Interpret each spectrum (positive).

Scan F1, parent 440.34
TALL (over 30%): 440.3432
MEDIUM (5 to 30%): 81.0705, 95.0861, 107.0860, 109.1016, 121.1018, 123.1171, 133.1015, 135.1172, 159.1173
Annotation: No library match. Formula: undetermined. Fragments with one fitting formula: 159.1173 C12H15+, 109.1016 C8H13+, 107.0860 C8H11+, 95.0861 C7H11+, 81.0705 C6H9+. RT = 8.4 min

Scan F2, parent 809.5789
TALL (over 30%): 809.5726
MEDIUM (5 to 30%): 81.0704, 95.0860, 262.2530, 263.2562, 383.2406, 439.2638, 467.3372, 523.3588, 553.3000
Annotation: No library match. Formula: undetermined. Fragments with one fitting formula: 95.0860 C7H11+, 81.0704 C6H9+. RT = 8.4 min

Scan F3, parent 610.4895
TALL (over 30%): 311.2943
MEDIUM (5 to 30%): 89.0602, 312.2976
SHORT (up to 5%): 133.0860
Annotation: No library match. Formula: undetermined. Fragments with one fitting formula: 89.0602 C4H9O2+. RT = 8.4 min

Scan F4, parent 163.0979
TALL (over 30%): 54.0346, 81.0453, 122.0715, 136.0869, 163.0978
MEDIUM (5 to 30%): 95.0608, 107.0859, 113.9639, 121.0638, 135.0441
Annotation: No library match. Formula: undetermined. Fragments with one fitting formula: 136.0869 C7H10N3+, 122.0715 C6H8N3+, 107.0859 C8H11+, 95.0608 C5H7N2+, 81.0453 C4H5N2+. RT = 8.4 min

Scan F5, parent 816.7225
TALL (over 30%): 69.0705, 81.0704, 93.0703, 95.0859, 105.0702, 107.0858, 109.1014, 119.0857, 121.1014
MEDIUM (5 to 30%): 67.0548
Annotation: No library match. Formula: undetermined. Fragments with one fitting formula: 119.0857 C9H11+, 109.1014 C8H13+, 107.0858 C8H11+, 105.0702 C8H9+, 95.0859 C7H11+, 93.0703 C7H9+, 81.0704 C6H9+, 69.0705 C5H9+, 67.0548 C5H7+. RT = 8.4 min

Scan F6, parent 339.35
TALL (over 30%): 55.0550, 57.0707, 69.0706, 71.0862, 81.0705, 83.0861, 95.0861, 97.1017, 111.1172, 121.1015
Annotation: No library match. Formula: undetermined. Fragments with one fitting formula: 111.1172 C8H15+, 97.1017 C7H13+, 95.0861 C7H11+, 83.0861 C6H11+, 81.0705 C6H9+, 71.0862 C5H11+, 69.0706 C5H9+. RT = 8.4 min

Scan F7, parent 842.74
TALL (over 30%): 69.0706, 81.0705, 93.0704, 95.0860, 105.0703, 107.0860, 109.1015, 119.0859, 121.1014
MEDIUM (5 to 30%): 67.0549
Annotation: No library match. Formula: undetermined. Fragments with one fitting formula: 119.0859 C9H11+, 109.1015 C8H13+, 107.0860 C8H11+, 105.0703 C8H9+, 95.0860 C7H11+, 93.0704 C7H9+, 81.0705 C6H9+, 67.0549 C5H7+. RT = 8.4 min

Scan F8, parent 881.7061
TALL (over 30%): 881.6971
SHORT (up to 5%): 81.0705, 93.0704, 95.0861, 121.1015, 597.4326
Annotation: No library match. Formula: undetermined. Fragments with one fitting formula: 95.0861 C7H11+, 93.0704 C7H9+, 81.0705 C6H9+. RT = 8.4 min

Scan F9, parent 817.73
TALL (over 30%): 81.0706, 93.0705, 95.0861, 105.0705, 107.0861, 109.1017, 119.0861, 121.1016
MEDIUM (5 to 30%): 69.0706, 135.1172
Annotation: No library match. Formula: undetermined. Fragments with one fitting formula: 119.0861 C9H11+, 109.1017 C8H13+, 107.0861 C8H11+, 105.0705 C8H9+, 95.0861 C7H11+, 93.0705 C7H9+, 81.0706 C6H9+. RT = 8.4 min

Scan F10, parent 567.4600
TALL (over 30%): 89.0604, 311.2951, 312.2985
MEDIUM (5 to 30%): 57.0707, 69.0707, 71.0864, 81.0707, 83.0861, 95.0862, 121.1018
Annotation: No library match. Formula: undetermined. Fragments with one fitting formula: 95.0862 C7H11+, 89.0604 C4H9O2+, 83.0861 C6H11+. RT = 8.4 min

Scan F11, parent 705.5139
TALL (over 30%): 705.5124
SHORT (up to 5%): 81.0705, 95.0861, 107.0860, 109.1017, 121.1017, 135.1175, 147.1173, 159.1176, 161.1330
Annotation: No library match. Formula: undetermined. Fragments with one fitting formula: 161.1330 C12H17+, 159.1176 C12H15+, 109.1017 C8H13+, 107.0860 C8H11+, 95.0861 C7H11+, 81.0705 C6H9+. RT = 8.4 min

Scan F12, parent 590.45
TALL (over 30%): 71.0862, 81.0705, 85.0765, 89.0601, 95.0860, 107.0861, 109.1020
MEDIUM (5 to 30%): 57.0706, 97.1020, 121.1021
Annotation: Tentative composition C36H61O6+. The selected precursor is its M+1 isotope peak. Confidence 0.80. RT = 8.4 min

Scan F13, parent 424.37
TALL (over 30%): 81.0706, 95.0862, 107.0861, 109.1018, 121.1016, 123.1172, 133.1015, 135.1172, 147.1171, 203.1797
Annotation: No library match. Formula: undetermined. Fragments with one fitting formula: 109.1018 C8H13+, 107.0861 C8H11+, 95.0862 C7H11+, 81.0706 C6H9+. RT = 8.4 min

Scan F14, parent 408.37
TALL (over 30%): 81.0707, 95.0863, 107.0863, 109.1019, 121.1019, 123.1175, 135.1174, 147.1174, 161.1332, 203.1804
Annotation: The ion is C30H47+. The selected precursor is its M+1 isotope peak. Confidence 0.91. RT = 8.4 min

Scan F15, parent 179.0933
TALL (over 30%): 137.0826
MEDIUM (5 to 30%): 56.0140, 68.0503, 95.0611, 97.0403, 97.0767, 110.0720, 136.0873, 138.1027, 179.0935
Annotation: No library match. Formula: undetermined. Fragments with one fitting formula: 137.0826 C6H9N4+, 136.0873 C7H10N3+, 110.0720 C5H8N3+, 97.0767 C5H9N2+, 97.0403 C4H5N2O+, 95.0611 C5H7N2+. RT = 8.5 min

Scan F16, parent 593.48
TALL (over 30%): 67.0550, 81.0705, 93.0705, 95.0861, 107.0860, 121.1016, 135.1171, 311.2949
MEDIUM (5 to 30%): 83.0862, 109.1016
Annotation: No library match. Formula: undetermined. Fragments with one fitting formula: 109.1016 C8H13+, 107.0860 C8H11+, 95.0861 C7H11+, 93.0705 C7H9+, 83.0862 C6H11+, 81.0705 C6H9+. RT = 8.5 min

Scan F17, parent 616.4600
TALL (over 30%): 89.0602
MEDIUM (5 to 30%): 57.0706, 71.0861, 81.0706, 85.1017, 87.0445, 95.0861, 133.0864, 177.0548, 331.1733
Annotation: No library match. Formula: undetermined. Fragments with one fitting formula: 95.0861 C7H11+, 89.0602 C4H9O2+, 87.0445 C4H7O2+, 85.1017 C6H13+, 71.0861 C5H11+, 57.0706 C4H9+. RT = 8.5 min

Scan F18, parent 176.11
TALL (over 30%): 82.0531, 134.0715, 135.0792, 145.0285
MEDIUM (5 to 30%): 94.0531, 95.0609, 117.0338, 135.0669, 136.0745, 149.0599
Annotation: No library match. Formula: undetermined. RT = 8.5 min

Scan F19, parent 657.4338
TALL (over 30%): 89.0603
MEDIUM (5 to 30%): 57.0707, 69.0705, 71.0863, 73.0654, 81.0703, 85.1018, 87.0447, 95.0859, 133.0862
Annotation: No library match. Formula: undetermined. Fragments with one fitting formula: 95.0859 C7H11+, 89.0603 C4H9O2+, 87.0447 C4H7O2+, 85.1018 C6H13+, 81.0703 C6H9+, 73.0654 C4H9O+, 69.0705 C5H9+. RT = 8.5 min

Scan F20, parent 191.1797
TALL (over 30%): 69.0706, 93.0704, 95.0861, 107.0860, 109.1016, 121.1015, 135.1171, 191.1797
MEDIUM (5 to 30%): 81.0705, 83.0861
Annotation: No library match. Formula: undetermined. Fragments with one fitting formula: 109.1016 C8H13+, 107.0860 C8H11+, 95.0861 C7H11+, 93.0704 C7H9+, 83.0861 C6H11+, 81.0705 C6H9+, 69.0706 C5H9+. RT = 8.5 min

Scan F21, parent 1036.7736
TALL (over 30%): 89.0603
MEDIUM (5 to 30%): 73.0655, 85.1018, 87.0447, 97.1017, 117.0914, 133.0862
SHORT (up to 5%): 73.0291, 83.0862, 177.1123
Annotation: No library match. Formula: undetermined. Fragments with one fitting formula: 117.0914 C6H13O2+, 97.1017 C7H13+, 89.0603 C4H9O2+, 87.0447 C4H7O2+, 85.1018 C6H13+, 73.0655 C4H9O+. RT = 8.5 min

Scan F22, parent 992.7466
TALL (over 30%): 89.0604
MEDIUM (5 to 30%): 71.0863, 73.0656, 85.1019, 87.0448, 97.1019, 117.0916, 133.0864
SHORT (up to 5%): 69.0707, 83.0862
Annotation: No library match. Formula: undetermined. Fragments with one fitting formula: 117.0916 C6H13O2+, 97.1019 C7H13+, 89.0604 C4H9O2+, 87.0448 C4H7O2+, 85.1019 C6H13+. RT = 8.6 min

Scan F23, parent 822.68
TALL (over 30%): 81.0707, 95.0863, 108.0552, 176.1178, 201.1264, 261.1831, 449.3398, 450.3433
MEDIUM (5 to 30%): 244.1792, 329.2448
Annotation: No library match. Formula: undetermined. Fragments with one fitting formula: 95.0863 C7H11+. RT = 8.6 min

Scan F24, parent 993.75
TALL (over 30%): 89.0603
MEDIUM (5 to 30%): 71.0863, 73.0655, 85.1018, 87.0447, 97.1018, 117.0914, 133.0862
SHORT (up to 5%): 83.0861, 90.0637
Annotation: Ion C50H106NO17+, likely [M+NH4]+ of C50H102O17; structure open. The selected precursor is its M+1 isotope peak. Confidence 0.86. RT = 8.6 min

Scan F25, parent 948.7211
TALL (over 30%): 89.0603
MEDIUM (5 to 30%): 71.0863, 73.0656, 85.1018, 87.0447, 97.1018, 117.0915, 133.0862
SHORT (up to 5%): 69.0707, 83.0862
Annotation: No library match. Formula: undetermined. Fragments with one fitting formula: 117.0915 C6H13O2+, 97.1018 C7H13+, 89.0603 C4H9O2+, 87.0447 C4H7O2+, 85.1018 C6H13+, 71.0863 C5H11+. RT = 8.6 min

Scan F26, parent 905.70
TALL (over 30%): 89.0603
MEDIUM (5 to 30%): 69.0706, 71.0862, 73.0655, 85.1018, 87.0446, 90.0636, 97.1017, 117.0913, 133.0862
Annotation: [M+NH4]+ of C46H94O15; a weak lead is CCCCCCCCCCCCCCCCCCOCCOCCOCCOCCOCCOCCOCCOCCOCCOCCOCCOCCOCCOCCO or something close to it. The selected precursor is its M+1 isotope peak. Confidence 0.50. RT = 8.6 min

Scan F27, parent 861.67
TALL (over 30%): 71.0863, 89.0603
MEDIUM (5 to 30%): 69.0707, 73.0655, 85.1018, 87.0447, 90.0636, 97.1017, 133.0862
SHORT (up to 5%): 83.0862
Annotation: Ion C44H94NO14+, likely [M+NH4]+ of C44H90O14; structure open. The selected precursor is its M+1 isotope peak. Confidence 0.82. RT = 8.6 min

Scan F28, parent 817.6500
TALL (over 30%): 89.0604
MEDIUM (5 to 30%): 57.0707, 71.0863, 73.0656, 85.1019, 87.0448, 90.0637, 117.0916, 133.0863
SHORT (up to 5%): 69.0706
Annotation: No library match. Formula: undetermined. Fragments with one fitting formula: 117.0916 C6H13O2+, 89.0604 C4H9O2+, 87.0448 C4H7O2+, 85.1019 C6H13+. RT = 8.6 min

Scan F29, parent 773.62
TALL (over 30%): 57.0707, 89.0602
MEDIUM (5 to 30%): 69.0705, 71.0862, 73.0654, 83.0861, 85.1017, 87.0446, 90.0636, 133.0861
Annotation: Ion C40H86NO12+, likely [M+NH4]+ of C40H82O12; structure open. The selected precursor is its M+1 isotope peak. Confidence 0.77. RT = 8.6 min

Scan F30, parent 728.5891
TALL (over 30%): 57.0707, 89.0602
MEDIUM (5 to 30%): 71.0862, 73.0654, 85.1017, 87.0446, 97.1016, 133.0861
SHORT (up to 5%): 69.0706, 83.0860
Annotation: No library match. Formula: undetermined. Fragments with one fitting formula: 97.1016 C7H13+, 89.0602 C4H9O2+, 87.0446 C4H7O2+, 85.1017 C6H13+, 73.0654 C4H9O+, 71.0862 C5H11+. RT = 8.6 min

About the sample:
Organism: Euphorbiaceae
Acquired on: Q-Exactive Plus
Preparation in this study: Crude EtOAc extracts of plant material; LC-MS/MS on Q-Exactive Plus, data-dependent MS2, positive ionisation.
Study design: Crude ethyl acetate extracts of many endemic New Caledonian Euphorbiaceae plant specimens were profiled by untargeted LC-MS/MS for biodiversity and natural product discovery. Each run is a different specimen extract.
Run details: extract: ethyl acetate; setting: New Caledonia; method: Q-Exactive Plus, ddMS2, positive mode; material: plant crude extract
Dataset: New Caledonian Euphorbiaceae part2
